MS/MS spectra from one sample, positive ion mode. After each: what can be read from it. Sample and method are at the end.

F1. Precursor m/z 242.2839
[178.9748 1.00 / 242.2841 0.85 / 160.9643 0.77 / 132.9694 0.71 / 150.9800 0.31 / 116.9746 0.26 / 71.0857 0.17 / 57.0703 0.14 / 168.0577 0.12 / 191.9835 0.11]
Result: Ion formula C16H36N+; adduct and structure open. Much of the strong signal is not assigned to this ion. RT 5.3 min.

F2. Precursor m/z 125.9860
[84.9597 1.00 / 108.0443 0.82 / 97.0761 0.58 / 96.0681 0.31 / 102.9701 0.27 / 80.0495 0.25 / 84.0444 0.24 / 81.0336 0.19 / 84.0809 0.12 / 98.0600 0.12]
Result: No formula scored well. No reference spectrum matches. RT 5.2 min.

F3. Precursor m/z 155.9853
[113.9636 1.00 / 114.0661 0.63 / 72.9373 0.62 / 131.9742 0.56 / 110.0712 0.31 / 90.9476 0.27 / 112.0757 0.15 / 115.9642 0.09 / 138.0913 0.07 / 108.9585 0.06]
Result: Probably not a sample metabolite as such: iron adduct ion, FeC3H6N3O+. Estimated probability 0.97. RT 5.3 min.

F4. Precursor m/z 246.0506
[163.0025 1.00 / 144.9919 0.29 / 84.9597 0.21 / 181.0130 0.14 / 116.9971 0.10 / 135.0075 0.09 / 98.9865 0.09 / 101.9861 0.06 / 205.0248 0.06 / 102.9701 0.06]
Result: Candidate ion formulas, none certain: C11H8N3O4+ (39% of fragment height). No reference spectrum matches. RT 5.4 min.

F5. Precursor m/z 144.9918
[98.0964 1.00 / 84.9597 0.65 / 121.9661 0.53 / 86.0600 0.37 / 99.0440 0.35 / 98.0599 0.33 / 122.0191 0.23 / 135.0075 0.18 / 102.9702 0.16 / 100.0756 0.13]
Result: No formula scored well. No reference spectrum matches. RT 5.3 min.

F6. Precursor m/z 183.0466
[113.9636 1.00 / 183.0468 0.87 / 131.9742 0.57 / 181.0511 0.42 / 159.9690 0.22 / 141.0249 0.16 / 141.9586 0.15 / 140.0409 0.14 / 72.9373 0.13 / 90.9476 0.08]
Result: Probably not a sample metabolite as such: iron adduct ion, FeC8H15O+. Estimated probability 0.73. RT 5.2 min.

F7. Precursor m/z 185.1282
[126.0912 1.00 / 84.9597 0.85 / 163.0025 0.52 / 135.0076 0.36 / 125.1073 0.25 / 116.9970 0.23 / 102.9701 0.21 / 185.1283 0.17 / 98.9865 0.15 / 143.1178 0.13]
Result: Ion C9H17N2O2+, likely [M+H]+ of C9H16N2O2; structure open. Much of the strong signal is not assigned to this ion. RT 5.3 min.

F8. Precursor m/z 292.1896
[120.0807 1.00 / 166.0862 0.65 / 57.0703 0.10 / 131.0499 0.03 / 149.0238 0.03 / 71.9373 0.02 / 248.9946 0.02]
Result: [M+H]+ of C17H25NO3, probably Phe-C8:0, CCCCCCCC(=O)NC(Cc1ccccc1)C(=O)O. Likely class: Carboxylic acids and derivatives. Estimated probability 0.72. RT 5.3 min.
Assigned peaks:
  57.0703 = C4H9+
  120.0807 = C8H10N+ phenylalanine immonium
  166.0862 = C9H12NO2+
Ranked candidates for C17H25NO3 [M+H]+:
  Phe-C8:0, CCCCCCCC(=O)NC(Cc1ccccc1)C(=O)O, p=72%
  not listed, p=28%

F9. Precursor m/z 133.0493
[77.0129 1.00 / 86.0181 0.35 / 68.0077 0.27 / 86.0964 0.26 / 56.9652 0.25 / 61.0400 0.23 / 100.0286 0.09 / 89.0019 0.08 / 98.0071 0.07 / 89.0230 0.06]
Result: Low-mass fragments fit 89.0230 C3H5O3+. No formula scored well. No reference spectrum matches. RT 5.3 min.

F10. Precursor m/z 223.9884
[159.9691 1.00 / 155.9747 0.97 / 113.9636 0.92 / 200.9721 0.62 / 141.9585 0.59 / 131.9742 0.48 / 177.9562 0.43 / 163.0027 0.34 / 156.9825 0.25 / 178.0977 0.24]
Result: Reads as inorganic or metal-containing ion. Estimated probability 0.80. RT 5.3 min.

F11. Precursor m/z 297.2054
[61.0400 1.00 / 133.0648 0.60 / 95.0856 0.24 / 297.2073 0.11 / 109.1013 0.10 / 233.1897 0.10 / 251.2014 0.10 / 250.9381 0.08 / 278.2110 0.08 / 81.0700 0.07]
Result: Ion formula probably C17H29O4+. A better scan would help confirm this. RT 5.3 min.

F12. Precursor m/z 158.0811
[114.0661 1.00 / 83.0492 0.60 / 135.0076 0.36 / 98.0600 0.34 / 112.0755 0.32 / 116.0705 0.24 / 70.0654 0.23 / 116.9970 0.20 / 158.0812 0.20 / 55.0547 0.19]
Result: Ion formula C7H12NO3+; adduct and structure open. May be an in-source fragment. RT 5.3 min.

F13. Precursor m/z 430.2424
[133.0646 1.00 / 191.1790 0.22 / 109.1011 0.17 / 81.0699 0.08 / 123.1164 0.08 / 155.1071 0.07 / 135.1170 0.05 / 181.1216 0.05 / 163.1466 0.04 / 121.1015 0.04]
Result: Ion C21H36NO8+, likely [M+NH4]+ of C21H32O8; structure open. Estimated probability 0.86. RT 5.4 min.
Assigned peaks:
  81.0699 = C6H9+
  109.1011 = C8H13+
  121.1015 = C9H13+
  123.1164 = C9H15+
  133.0646 = C9H9O+
  135.1170 = C10H15+
  155.1071 = C9H15O2+
  181.1216 = C11H17O2+
  191.1790 = C14H23+
Ranked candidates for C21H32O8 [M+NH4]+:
  CC(C)=CCCC(C)=CCCC(C)=CC(=O)OC1OC(C(=O)O)C(O)C(O)C1O (in silico), p=16%
  not listed, p=84%

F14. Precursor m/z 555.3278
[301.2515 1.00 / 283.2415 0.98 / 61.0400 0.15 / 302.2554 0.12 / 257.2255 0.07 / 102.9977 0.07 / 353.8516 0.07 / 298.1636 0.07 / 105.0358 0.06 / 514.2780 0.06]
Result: Ion C28H47N2O9+, likely [M+NH4]+ of C28H43NO9; structure open. Estimated probability 0.71. RT 5.3 min.
Assigned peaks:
  257.2255 = C19H29+
  283.2415 = C21H31+
  298.1636 = C15H24NO5+
  301.2515 = C21H33O+
Ranked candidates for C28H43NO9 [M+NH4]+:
  CC(=O)C1CCC2C3CCC4CC(OC(=O)NC5OC(C(=O)O)C(O)C(O)C5O)CCC4(C)C3CCC12C (in silico), p=13%
  not listed, p=87%

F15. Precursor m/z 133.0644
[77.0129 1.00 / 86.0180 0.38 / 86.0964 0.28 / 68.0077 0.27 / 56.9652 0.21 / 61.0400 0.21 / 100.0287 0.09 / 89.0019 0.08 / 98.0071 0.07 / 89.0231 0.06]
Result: Low-mass fragments fit 86.0964 C5H12N+. No formula scored well. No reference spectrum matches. RT 5.2 min.

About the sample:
Sample origin: Homo sapiens
MS platform: Q Exactive
Study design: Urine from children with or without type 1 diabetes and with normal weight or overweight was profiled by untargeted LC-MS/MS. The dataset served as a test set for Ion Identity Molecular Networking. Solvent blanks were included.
Sample metadata: method: C18 RP-UHPLC, positive mode, Q Exactive; material: urine
Dataset: IIN - Seed Urine Data
Accession: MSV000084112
